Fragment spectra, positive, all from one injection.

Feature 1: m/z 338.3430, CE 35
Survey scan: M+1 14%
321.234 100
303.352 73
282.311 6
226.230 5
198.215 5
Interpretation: Ion formula C22H44NO+; adduct and structure open. A better scan would help confirm this. Some main peaks are unassigned, so the spectrum may be mixed. RT = 2521 s

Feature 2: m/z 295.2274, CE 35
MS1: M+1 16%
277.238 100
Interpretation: Best ion formula, uncertain: C18H31O3+. A better scan would help confirm this. Some main peaks are unassigned, so the spectrum may be mixed. RT = 2540 s

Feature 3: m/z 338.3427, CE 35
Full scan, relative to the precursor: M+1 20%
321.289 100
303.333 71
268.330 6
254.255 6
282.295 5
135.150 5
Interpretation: Best ion formula, uncertain: C22H44NO+. A better scan would help confirm this. Some main peaks are unassigned, so the spectrum may be mixed. RT = 2535 s

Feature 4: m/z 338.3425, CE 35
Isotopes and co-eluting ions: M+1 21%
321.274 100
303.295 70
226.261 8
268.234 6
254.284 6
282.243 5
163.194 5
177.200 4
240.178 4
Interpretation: Ion formula C22H44NO+; adduct and structure open. A better scan would help confirm this. Some main peaks are unassigned, so the spectrum may be mixed. RT = 2527 s

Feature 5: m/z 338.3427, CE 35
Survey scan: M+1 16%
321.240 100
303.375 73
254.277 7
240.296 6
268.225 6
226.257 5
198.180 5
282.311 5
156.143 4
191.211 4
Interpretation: Best ion formula, uncertain: C22H44NO+. A better scan would help confirm this. Some main peaks are unassigned, so the spectrum may be mixed. RT = 2550 s

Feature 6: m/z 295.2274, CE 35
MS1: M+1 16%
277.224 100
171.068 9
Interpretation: Best ion formula, uncertain: C18H31O3+. A better scan would help confirm this. Some main peaks are unassigned, so the spectrum may be mixed. RT = 2538 s

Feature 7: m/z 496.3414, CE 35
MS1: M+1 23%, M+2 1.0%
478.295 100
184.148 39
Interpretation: Best ion formula, uncertain: C24H51NO7P+. A better scan would help confirm this. Some main peaks are unassigned, so the spectrum may be mixed. RT = 2582 s

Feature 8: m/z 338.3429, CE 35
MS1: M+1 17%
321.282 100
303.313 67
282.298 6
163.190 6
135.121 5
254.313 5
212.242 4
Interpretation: Ion formula C22H44NO+; adduct and structure open. A better scan would help confirm this. Some main peaks are unassigned, so the spectrum may be mixed. RT = 2519 s

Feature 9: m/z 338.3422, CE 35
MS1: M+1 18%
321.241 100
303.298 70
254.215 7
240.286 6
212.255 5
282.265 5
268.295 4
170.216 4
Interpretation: Best ion formula, uncertain: C22H44NO+. A better scan would help confirm this. Some main peaks are unassigned, so the spectrum may be mixed. RT = 2548 s

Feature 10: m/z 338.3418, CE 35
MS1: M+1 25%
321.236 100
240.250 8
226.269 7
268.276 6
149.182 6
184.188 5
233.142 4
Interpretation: Best ion formula, uncertain: C22H44NO+. A better scan would help confirm this. Some main peaks are unassigned, so the spectrum may be mixed. RT = 2546 s

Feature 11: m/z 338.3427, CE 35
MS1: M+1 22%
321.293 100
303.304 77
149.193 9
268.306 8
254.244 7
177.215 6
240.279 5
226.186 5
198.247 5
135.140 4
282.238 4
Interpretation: Best ion formula, uncertain: C22H44NO+. Some main peaks are unassigned, so the spectrum may be mixed. RT = 2531 s

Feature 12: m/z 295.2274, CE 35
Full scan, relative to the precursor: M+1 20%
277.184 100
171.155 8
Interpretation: Best ion formula, uncertain: C18H31O3+. A better scan would help confirm this. Some main peaks are unassigned, so the spectrum may be mixed. RT = 2535 s

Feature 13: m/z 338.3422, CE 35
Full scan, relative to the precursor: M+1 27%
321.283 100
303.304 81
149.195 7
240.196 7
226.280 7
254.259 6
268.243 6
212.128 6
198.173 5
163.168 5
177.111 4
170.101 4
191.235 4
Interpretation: Ion formula C22H44NO+; adduct and structure open. A better scan would help confirm this. Some main peaks are unassigned, so the spectrum may be mixed. RT = 2529 s

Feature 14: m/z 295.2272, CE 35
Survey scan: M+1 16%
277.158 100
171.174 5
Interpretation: Best ion formula, uncertain: C18H31O3+. A better scan would help confirm this. Some main peaks are unassigned, so the spectrum may be mixed. RT = 2534 s

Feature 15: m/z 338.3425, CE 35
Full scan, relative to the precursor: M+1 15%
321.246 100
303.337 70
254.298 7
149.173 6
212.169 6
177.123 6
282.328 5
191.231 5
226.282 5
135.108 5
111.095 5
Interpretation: Best ion formula, uncertain: C22H44NO+. A better scan would help confirm this. Some main peaks are unassigned, so the spectrum may be mixed. RT = 2552 s

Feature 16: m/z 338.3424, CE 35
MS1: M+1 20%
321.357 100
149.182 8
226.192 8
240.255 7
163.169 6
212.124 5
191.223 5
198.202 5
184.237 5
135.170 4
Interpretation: Best ion formula, uncertain: C22H44NO+. A better scan would help confirm this. Some main peaks are unassigned, so the spectrum may be mixed. RT = 2541 s

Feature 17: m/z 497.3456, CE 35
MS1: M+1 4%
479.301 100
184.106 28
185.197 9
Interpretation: Best ion formula, uncertain: C24H51NO7P+. The selected precursor is its M+1 isotope peak. RT = 2582 s

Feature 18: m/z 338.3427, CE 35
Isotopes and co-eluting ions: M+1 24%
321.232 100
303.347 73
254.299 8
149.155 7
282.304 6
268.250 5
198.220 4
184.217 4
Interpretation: Ion formula C22H44NO+; adduct and structure open. A better scan would help confirm this. Some main peaks are unassigned, so the spectrum may be mixed. RT = 2533 s

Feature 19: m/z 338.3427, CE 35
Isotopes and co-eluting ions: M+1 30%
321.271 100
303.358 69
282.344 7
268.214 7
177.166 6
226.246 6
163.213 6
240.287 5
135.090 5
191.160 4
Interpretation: Ion formula C22H44NO+; adduct and structure open. A better scan would help confirm this. Some main peaks are unassigned, so the spectrum may be mixed. RT = 2524 s

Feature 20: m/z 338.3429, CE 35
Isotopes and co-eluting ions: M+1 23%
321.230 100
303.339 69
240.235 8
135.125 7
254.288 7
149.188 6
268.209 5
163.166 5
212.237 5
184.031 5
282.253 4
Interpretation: Ion formula C22H44NO+; adduct and structure open. A better scan would help confirm this. Some main peaks are unassigned, so the spectrum may be mixed. RT = 2522 s

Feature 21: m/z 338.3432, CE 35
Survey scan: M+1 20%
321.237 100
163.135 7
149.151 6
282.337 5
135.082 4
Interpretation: Best ion formula, uncertain: C22H44NO+. A better scan would help confirm this. Some main peaks are unassigned, so the spectrum may be mixed. RT = 2542 s

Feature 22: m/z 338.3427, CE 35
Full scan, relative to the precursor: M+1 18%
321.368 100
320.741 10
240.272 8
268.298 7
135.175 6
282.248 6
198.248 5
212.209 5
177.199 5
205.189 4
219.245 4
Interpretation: Best ion formula, uncertain: C22H44NO+. A better scan would help confirm this. Some main peaks are unassigned, so the spectrum may be mixed. RT = 2544 s

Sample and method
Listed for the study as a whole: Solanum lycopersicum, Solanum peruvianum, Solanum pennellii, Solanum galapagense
Acquired on: LTQ-FT (Thermo Fisher Scientific)
Sample: cultivar: LA1408; organism: Solanum galapagense; tissue: fruit
Project: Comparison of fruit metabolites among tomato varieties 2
